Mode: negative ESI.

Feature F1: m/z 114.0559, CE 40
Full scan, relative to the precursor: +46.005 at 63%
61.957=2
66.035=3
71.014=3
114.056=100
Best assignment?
Likely formula C5H9NO2 ([M-H]-, ion C5H8NO2-). tR 7.7 min.
Fragment ions: 66.035 C4H4N-; 71.014 C3H3O2-; 114.056 C5H8NO2- precursor

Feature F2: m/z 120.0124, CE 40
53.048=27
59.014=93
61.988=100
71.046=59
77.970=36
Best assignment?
Ion formula C3H6NO2S-; adduct and structure open. The spectrum may be mixed. tR 9.1 min.

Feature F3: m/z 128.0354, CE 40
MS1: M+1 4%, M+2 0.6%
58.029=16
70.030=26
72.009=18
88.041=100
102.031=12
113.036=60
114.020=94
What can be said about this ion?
Tentative composition C5H6NO3-. This scan alone may not settle the call. tR 9.1 min.
Fragment ions: 58.029 C2H4NO-; 70.030 C3H4NO-; 72.009 C2H2NO2-; 114.020 C4H4NO3-

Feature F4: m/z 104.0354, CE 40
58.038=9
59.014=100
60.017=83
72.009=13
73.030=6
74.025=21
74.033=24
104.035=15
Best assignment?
Mass differences fit CH3NO to 59.014. Fragments with one fitting formula: 74.025 C2H4NO2-, 73.030 C3H5O2-, 72.009 C2H2NO2-, 59.014 C2H3O2-. Commonly read as 74.025 (glycinate), though other structures fit. The spectrum may be mixed. tR 7.8 min.

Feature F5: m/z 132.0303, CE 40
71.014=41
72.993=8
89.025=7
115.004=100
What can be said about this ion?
Mass differences fit NH3 to 115.004. Fragments with one fitting formula: 115.004 C4H3O4-, 89.025 C3H5O3-, 72.993 C2HO3-, 71.014 C3H3O2-. The spectrum may be mixed. tR 8.6 min.

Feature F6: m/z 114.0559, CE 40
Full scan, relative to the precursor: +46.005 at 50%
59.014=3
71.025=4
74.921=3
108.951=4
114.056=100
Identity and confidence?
Likely formula C5H9NO2 ([M-H]-, ion C5H8NO2-). tR 7.4 min.

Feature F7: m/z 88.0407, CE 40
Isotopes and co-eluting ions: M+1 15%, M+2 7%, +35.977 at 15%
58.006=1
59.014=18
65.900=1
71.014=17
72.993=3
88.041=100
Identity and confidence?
Mass differences fit NH3 to 71.014. Fragments with one fitting formula: 71.014 C3H3O2-, 59.014 C2H3O2-. tR 8.3 min.

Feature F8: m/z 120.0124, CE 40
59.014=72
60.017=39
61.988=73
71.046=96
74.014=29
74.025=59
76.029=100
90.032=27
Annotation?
Ion formula C3H6NO2S-; adduct and structure open. The spectrum may be mixed. tR 8.6 min.

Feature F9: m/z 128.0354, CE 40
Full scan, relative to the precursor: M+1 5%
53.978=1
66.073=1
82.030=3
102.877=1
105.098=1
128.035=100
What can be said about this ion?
Ion formula C5H6NO3-; adduct and structure open. tR 7.7 min.

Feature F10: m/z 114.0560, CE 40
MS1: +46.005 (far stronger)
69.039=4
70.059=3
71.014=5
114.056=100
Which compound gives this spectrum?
Likely formula C5H9NO2 ([M-H]-, ion C5H8NO2-). tR 7.5 min.

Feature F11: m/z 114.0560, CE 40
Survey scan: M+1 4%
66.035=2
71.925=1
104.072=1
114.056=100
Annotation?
Likely formula C5H9NO2 ([M-H]-, ion C5H8NO2-). tR 9.3 min.
Possible structures for C5H9NO2 [M-H]- (probability): O=C1NC1CCCO (in silico) (11%); N-Allylglycine, C=CCNCC(=O)O (6%); 2-methylprop-2-enylcarbamic acid, C=C(C)CNC(=O)O (3%); not listed (80%)
Fragment ions: 66.035 C4H4N-; 114.056 C5H8NO2- precursor

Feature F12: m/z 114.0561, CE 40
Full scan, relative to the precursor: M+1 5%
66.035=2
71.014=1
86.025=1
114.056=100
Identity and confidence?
Likely Proline, O=C(O)C1CCCN1 (C5H9NO2, [M-H]-). Likely class: Carboxylic acids and derivatives. tR 8.5 min.
Possible structures for C5H9NO2 [M-H]- (probability): Proline, O=C(O)C1CCCN1 (75%); 4-methylazetidine-2-carboxylic acid, CC1CC(C(=O)O)N1 (4%); 1-methylazetidine-2-carboxylic acid, CN1CCC1C(=O)O (4%); not listed (17%)
Fragment ions: 66.035 C4H4N-; 71.014 C3H3O2-; 86.025 C3H4NO2-; 114.056 C5H8NO2- precursor

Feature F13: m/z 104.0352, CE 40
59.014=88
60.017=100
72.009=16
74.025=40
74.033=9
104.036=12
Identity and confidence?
Ion formula C3H6NO3-; adduct and structure open. The spectrum may be mixed. tR 8.4 min.
Fragment ions: 59.014 C2H3O2-; 72.009 C2H2NO2-; 74.025 C2H4NO2-; 104.036 C3H6NO3- precursor

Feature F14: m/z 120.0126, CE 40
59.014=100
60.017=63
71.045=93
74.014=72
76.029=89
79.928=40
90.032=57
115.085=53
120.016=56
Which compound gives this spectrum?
Tentative composition C3H6NO2S-. This scan alone may not settle the call. The spectrum may be mixed. tR 8.8 min.

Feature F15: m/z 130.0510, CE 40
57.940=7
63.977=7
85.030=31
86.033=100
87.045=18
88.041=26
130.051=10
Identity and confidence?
Ion formula C5H8NO3-; adduct and structure open. The spectrum may be mixed. tR 8.3 min.

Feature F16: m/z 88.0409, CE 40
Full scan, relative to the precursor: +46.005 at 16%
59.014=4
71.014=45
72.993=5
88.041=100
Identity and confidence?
Mass differences fit NH3 to 71.014. Fragments with one fitting formula: 71.014 C3H3O2-, 59.014 C2H3O2-. tR 7.7 min.

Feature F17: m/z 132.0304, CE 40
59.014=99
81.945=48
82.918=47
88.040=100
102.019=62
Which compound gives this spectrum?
Likely formula C4H7NO4 ([M-H]-, ion C4H6NO4-). The spectrum may be mixed. tR 8.0 min.
Possible structures for C4H7NO4 [M-H]- (probability): Iminodiacetic acid, O=C(O)CNCC(=O)O (41%); Aspartic acid, NC(CC(=O)O)C(=O)O (13%); not listed (46%)
Fragment ions: 59.014 C2H3O2-; 88.040 C3H6NO2-; 102.019 C3H4NO3-

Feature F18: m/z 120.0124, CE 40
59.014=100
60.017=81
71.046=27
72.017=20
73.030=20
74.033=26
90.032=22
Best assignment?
[M-H]- of C3H7NO2S; best candidate, uncertain: Cysteine, NC(CS)C(=O)O. The spectrum may be mixed. tR 8.4 min.

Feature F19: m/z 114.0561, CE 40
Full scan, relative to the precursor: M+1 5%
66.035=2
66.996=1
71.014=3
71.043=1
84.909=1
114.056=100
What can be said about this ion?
Likely formula C5H9NO2 ([M-H]-, ion C5H8NO2-). tR 8.3 min.
Fragment ions: 66.035 C4H4N-; 71.014 C3H3O2-; 114.056 C5H8NO2- precursor

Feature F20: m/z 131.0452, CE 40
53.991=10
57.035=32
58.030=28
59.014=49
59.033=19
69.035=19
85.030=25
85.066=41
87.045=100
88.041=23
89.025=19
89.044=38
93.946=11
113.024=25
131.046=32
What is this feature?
Fragments with one fitting formula: 89.025 C3H5O3-, 88.041 C3H6NO2-, 87.045 C4H7O2-, 85.030 C4H5O2-, 59.014 C2H3O2-, 58.030 C2H4NO-, 57.035 C3H5O-. Commonly read as 89.025 (lactate), though other structures fit. The spectrum may be mixed. tR 7.6 min.

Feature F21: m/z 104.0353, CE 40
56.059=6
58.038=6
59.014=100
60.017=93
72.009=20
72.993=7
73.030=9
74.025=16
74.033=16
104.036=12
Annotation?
[M-H]- of C3H7NO3; best candidate, uncertain: SERINE, NC(CO)C(=O)O. The spectrum may be mixed. tR 8.2 min.
Possible structures for C3H7NO3 [M-H]- (probability): SERINE, NC(CO)C(=O)O (56%); not listed (44%)
Fragment ions: 59.014 C2H3O2-; 72.009 C2H2NO2-; 72.993 C2HO3-; 74.025 C2H4NO2-; 104.036 C3H6NO3- precursor

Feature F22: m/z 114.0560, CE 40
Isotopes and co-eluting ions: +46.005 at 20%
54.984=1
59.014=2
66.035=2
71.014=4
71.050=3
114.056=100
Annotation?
Likely formula C5H9NO2 ([M-H]-, ion C5H8NO2-). tR 7.9 min.
Fragment ions: 59.014 C2H3O2-; 66.035 C4H4N-; 71.014 C3H3O2-; 71.050 C4H7O-; 114.056 C5H8NO2- precursor

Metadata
Sample origin: Mus musculus
Mass spectrometer: Thermo Q Exactive Orbitrap
Study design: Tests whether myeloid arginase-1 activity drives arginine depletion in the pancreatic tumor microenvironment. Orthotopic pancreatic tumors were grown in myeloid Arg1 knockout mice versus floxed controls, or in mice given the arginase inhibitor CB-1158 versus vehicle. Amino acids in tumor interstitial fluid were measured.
Sample metadata: genotype: myeloid Arg1 knockout (LysM-Cre; Arg1fl/fl); material: tumor interstitial fluid (pancreatic ductal adenocarcinoma); chromatography: HILIC; XBridge Amide (100 x 4.6mm,3.5um)
Data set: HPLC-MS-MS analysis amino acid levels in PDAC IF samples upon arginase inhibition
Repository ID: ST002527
